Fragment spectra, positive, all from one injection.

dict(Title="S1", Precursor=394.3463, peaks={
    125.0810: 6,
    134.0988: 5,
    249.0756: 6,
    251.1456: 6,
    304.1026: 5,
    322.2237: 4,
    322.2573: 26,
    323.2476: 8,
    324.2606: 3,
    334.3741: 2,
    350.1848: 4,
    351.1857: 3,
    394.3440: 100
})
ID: Best ion formula, uncertain: C28H44N+. Eluted at 9.1 min.

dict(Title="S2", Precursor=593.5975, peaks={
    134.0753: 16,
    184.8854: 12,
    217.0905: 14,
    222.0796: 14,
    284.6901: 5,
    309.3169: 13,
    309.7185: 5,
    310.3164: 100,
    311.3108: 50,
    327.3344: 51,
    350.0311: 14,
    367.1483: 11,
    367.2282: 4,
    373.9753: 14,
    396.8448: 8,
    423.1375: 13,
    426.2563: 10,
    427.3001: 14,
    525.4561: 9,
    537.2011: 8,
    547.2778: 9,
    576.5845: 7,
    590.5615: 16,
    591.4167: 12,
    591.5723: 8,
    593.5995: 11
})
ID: Ion C38H77N2O2+, likely [M+H]+ of C38H76N2O2; structure open. Much of the strong signal is not assigned to this ion. Eluted at 9.5 min.

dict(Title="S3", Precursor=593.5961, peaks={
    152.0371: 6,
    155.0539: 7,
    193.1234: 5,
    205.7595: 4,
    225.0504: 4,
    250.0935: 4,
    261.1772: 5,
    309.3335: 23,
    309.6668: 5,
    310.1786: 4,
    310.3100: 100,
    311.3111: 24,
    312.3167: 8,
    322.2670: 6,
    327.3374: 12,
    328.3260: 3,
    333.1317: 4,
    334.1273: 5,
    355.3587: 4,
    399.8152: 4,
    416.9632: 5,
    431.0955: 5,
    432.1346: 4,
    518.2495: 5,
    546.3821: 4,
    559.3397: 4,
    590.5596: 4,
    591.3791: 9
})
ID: Ion C38H77N2O2+, likely [M+H]+ of C38H76N2O2; structure open. Likely class: Fatty Acyls. Eluted at 9.5 min.
Candidates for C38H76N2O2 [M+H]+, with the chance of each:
  CCCCCCCCCCCCCCCCCC(=O)NCCNC(=O)CCCCCCCCCCCCCCCCC 44%
  CC(C)CCCCCCCCCCCCCCC(=O)NCCNC(=O)CCCCCCCCCCCCCCC(C)C 11%
  not listed 45%

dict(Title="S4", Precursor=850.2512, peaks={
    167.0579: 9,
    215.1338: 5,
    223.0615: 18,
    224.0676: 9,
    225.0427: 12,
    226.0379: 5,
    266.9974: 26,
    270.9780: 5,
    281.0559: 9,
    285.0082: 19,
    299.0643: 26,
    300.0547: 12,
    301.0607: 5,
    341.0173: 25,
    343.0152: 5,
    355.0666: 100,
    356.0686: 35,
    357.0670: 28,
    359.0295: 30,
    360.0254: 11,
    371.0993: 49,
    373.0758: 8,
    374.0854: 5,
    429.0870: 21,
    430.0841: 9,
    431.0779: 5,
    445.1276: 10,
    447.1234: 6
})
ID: Likely siloxane background ion. Eluted at 9.5 min.

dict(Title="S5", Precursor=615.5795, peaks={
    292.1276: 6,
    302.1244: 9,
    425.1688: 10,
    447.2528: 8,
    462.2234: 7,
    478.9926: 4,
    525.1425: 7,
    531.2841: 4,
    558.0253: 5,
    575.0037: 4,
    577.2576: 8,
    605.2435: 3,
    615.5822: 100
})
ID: Ion formula C38H76N2NaO2+; adduct and structure open. Another ion of the same compound would help confirm this. Eluted at 9.5 min.

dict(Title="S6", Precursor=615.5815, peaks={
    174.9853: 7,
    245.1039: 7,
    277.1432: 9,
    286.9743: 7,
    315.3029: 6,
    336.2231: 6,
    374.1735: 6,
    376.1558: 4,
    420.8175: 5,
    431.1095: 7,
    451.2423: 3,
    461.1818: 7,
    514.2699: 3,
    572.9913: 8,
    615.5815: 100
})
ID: Best ion formula, uncertain: C38H76N2NaO2+. Another ion of the same compound would help confirm this. Eluted at 9.5 min.

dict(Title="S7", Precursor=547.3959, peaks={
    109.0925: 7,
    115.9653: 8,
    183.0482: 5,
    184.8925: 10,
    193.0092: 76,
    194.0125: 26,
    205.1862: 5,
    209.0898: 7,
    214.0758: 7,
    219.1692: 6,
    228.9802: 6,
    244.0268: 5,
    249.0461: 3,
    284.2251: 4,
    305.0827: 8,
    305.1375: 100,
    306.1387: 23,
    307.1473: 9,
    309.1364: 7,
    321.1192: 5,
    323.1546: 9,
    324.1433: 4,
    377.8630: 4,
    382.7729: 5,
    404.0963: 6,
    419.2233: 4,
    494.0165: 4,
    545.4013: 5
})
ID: Ion formula C33H55O6+; adduct and structure open. This scan alone may not settle the call. Much of the strong signal is not assigned to this ion. Eluted at 9.9 min.

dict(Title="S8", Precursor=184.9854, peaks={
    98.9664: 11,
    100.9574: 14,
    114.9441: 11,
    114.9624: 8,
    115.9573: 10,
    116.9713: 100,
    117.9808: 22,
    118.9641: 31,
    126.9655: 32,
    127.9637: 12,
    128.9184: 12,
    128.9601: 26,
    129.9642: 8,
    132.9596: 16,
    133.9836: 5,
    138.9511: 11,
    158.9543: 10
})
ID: Likely inorganic or metal-containing ion. Eluted at 10.3 min.

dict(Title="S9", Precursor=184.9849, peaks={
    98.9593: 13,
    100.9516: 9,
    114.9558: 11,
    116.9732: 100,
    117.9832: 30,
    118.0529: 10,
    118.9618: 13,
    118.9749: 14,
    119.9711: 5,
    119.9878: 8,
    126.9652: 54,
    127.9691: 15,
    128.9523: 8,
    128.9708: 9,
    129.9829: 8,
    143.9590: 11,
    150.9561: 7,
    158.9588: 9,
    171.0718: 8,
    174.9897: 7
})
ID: Likely inorganic or metal-containing ion. This scan alone may not settle the call. Eluted at 10.3 min.

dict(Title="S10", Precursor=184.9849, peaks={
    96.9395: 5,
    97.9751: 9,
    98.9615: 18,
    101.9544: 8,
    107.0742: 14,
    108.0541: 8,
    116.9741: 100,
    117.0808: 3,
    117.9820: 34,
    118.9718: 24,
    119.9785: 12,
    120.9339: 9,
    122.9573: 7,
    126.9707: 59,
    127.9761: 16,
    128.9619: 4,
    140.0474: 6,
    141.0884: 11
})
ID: Likely inorganic or metal-containing ion. Eluted at 10.3 min.

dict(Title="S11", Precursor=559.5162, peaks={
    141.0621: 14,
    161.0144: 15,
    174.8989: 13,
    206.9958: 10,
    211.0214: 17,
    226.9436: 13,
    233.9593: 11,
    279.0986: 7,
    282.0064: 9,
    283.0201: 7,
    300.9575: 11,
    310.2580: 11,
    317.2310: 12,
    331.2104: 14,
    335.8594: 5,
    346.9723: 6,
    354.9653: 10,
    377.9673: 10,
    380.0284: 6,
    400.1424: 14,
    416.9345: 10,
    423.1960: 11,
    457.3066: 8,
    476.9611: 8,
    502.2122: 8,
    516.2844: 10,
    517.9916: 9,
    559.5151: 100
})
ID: Ion formula C34H68N2NaO2+; adduct and structure open. Another ion of the same compound would help confirm this. Much of the strong signal is not assigned to this ion. Eluted at 10.4 min.

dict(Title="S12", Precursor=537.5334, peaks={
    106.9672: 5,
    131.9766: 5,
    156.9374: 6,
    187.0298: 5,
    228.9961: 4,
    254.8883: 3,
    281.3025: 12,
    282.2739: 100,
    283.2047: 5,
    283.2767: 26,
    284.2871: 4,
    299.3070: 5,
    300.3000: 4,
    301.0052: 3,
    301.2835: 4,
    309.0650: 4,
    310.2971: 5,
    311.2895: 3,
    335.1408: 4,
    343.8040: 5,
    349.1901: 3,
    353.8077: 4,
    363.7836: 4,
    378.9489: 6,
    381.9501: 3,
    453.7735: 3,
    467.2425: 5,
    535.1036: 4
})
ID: Best ion formula, uncertain: C34H69N2O2+. Much of the strong signal is not assigned to this ion. Eluted at 10.4 min.

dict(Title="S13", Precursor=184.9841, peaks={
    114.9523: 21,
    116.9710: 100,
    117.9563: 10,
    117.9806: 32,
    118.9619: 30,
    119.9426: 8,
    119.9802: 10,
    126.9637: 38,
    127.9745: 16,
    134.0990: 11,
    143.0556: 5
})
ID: Likely inorganic or metal-containing ion. This scan alone may not settle the call. Eluted at 10.9 min.

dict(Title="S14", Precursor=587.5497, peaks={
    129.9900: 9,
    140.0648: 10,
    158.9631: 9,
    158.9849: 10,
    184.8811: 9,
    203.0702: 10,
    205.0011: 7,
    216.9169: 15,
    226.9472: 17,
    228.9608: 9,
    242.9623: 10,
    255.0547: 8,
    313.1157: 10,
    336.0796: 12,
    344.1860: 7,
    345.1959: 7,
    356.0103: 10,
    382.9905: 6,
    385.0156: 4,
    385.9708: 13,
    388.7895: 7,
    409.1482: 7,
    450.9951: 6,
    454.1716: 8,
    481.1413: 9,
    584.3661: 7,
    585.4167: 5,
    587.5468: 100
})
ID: Best ion formula, uncertain: C36H72N2NaO2+. Another ion of the same compound would help confirm this. Eluted at 11.4 min.

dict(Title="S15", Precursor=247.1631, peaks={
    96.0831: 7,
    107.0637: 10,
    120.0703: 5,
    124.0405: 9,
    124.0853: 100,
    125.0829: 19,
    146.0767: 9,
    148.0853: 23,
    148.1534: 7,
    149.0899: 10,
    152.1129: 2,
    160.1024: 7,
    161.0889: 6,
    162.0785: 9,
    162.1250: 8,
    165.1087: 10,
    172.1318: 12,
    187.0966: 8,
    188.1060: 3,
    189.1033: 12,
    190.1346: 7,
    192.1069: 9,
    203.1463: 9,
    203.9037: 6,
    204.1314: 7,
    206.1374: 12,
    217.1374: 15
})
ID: Best ion formula, uncertain: C11H23N2O4+. This scan alone may not settle the call. Eluted at 12.3 min.

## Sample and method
Species: Vibrio mediterranei and Vibrio coralliilyticus
Mass spectrometer: maXis
Method: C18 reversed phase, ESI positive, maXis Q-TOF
Setting: 20 °C
Treatment: coculture
Material: bacterial culture
Project: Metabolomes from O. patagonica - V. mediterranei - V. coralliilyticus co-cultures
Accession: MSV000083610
